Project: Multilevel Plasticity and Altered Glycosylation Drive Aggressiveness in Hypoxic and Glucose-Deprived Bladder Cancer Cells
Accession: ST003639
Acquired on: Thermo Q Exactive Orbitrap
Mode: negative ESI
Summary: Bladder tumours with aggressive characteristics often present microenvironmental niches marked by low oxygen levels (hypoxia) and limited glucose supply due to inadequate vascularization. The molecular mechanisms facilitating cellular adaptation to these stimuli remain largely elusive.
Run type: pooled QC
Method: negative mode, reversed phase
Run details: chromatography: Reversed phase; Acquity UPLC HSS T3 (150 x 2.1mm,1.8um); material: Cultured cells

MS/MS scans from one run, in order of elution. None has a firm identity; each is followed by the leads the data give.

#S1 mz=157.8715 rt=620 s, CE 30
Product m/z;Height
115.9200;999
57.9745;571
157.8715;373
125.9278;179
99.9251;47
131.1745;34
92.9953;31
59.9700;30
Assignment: Reads as inorganic or metal-containing ion.

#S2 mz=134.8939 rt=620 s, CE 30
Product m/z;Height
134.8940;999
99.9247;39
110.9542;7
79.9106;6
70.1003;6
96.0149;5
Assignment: Reads as inorganic or metal-containing ion.

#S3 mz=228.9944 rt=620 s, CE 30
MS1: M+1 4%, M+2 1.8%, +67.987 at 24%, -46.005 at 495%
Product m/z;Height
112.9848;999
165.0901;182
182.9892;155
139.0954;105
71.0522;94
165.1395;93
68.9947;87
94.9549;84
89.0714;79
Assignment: Best ion formula, uncertain: C4H3F6O4-. This scan alone may not settle the call.
Peaks: 112.9848 = C2F3O2-; 68.9947 = CF3-

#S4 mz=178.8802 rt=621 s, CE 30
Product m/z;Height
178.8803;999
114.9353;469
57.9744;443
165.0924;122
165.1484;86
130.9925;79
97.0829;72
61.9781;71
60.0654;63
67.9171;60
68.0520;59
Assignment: Reads as inorganic or metal-containing ion.

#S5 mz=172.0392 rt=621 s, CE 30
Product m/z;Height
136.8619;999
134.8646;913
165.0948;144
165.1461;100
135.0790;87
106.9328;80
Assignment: Reads as inorganic or metal-containing ion. This scan alone may not settle the call. The spectrum may be mixed.

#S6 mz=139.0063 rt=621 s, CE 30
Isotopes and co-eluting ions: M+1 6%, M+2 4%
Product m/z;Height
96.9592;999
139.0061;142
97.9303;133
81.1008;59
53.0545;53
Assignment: Reads as inorganic or metal-containing ion.

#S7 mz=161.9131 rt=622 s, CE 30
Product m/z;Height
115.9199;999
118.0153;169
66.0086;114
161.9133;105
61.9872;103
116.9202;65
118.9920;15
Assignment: Reads as inorganic or metal-containing ion.

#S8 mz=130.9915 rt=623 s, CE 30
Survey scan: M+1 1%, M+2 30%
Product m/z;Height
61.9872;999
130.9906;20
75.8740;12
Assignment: Reads as inorganic or metal-containing ion. This scan alone may not settle the call.
